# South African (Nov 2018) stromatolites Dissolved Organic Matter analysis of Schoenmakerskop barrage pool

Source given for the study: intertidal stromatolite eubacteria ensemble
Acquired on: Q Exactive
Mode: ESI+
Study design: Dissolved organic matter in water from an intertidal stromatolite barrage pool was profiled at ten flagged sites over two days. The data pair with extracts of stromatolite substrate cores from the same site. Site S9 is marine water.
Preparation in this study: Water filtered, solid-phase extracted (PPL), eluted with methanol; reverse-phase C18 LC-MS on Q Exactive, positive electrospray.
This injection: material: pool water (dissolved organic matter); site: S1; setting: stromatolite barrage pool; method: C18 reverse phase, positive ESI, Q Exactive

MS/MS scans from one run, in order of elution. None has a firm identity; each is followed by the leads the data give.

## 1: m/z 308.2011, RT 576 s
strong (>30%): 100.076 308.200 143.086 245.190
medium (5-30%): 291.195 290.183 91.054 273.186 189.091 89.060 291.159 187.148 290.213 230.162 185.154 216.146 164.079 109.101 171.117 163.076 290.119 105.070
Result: Tentative composition C21H26NO+.
Fragment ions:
- 91.054 C7H7+
- 100.076 C5H10NO+
- 105.070 C8H9+
- 109.101 C8H13+
- 143.086 C11H11+
- 171.117 C13H15+
- 187.148 C14H19+
- 308.200 C21H26NO+ (precursor)

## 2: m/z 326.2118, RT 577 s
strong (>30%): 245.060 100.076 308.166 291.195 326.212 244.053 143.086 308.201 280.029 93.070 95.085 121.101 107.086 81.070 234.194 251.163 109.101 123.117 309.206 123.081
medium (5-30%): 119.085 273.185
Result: C21H28NO2+; most likely C21H27NO2 as [M+H]+. No structure assigned.
Fragment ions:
- 81.070 C6H9+
- 93.070 C7H9+
- 95.085 C7H11+
- 100.076 C5H10NO+
- 107.086 C8H11+
- 109.101 C8H13+
- 119.085 C9H11+
- 121.101 C9H13+
- 123.081 C8H11O+
- 123.117 C9H15+
- 143.086 C11H11+
- 273.185 C18H25O2+ (C3H3N lost)
- 308.201 C21H26NO+ (H2O lost)
- 326.212 C21H28NO2+ (precursor)

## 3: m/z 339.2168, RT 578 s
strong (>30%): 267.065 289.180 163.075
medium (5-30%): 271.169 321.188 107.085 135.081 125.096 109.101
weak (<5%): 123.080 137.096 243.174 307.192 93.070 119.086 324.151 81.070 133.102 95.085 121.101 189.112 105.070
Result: Tentative composition C19H31O5+. This ion alone may not settle the call.

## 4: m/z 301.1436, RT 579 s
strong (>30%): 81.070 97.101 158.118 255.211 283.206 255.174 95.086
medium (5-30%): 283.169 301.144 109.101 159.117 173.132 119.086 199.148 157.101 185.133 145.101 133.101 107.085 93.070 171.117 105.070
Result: Tentative composition C18H21O4+.
Fragment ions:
- 81.070 C6H9+
- 93.070 C7H9+
- 95.086 C7H11+
- 97.101 C7H13+
- 105.070 C8H9+
- 107.085 C8H11+
- 109.101 C8H13+
- 119.086 C9H11+
- 133.101 C10H13+
- 145.101 C11H13+
- 157.101 C12H13+
- 159.117 C12H15+
- 171.117 C13H15+
- 173.132 C13H17+
- 185.133 C14H17+
- 199.148 C15H19+
- 301.144 C18H21O4+ (precursor)

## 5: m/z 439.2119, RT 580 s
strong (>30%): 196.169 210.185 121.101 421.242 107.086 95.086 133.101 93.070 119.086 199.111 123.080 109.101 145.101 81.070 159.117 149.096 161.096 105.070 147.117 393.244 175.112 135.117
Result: The ion is C26H31O6+.
Fragment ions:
- 81.070 C6H9+
- 93.070 C7H9+
- 95.086 C7H11+
- 105.070 C8H9+
- 107.086 C8H11+
- 109.101 C8H13+
- 119.086 C9H11+
- 121.101 C9H13+
- 123.080 C8H11O+
- 133.101 C10H13+
- 135.117 C10H15+
- 145.101 C11H13+
- 147.117 C11H15+
- 149.096 C10H13O+
- 159.117 C12H15+
- 161.096 C11H13O+
- 175.112 C12H15O+
- 199.111 C14H15O+

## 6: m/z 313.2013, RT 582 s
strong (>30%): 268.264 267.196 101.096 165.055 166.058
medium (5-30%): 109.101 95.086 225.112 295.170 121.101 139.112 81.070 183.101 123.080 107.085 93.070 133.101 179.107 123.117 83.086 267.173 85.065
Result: The ion is C17H29O5+. This ion alone may not settle the call.
Fragment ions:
- 81.070 C6H9+
- 83.086 C6H11+
- 85.065 C5H9O+
- 93.070 C7H9+
- 95.086 C7H11+
- 101.096 C6H13O+
- 107.085 C8H11+
- 109.101 C8H13+
- 121.101 C9H13+
- 123.080 C8H11O+
- 123.117 C9H15+
- 133.101 C10H13+
- 139.112 C9H15O+
- 165.055 C9H9O3+
- 179.107 C11H15O2+
- 183.101 C10H15O3+
- 225.112 C12H17O4+ (C5H12O lost)
- 267.196 C16H27O3+ (CH2O2 lost)

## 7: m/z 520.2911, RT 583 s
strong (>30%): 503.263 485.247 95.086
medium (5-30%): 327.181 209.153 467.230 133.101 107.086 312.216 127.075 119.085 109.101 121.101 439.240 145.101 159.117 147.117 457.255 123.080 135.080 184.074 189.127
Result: C28H42NO8+; most likely C28H38O8 as [M+NH4]+. No structure assigned.
Fragment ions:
- 95.086 C7H11+
- 107.086 C8H11+
- 109.101 C8H13+
- 119.085 C9H11+
- 121.101 C9H13+
- 123.080 C8H11O+
- 127.075 C7H11O2+
- 133.101 C10H13+
- 135.080 C9H11O+
- 145.101 C11H13+
- 147.117 C11H15+
- 159.117 C12H15+
- 184.074 C9H12O4+•
- 189.127 C13H17O+
- 209.153 C13H21O2+
- 327.181 C17H27O6+
- 503.263 C28H39O8+ (NH3 lost)

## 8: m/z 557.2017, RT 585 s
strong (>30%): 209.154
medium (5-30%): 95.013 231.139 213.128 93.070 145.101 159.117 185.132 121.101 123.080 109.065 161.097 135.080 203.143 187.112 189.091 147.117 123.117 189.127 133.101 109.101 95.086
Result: Tentative composition C29H33O11+.
Fragment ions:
- 93.070 C7H9+
- 95.013 C5H3O2+
- 95.086 C7H11+
- 109.065 C7H9O+
- 109.101 C8H13+
- 121.101 C9H13+
- 123.080 C8H11O+
- 123.117 C9H15+
- 133.101 C10H13+
- 135.080 C9H11O+
- 145.101 C11H13+
- 147.117 C11H15+
- 159.117 C12H15+
- 161.097 C11H13O+
- 185.132 C14H17+
- 187.112 C13H15O+
- 189.091 C12H13O2+
- 189.127 C13H17O+
- 203.143 C14H19O+
- 209.154 C13H21O2+
- 213.128 C15H17O+
- 231.139 C15H19O2+
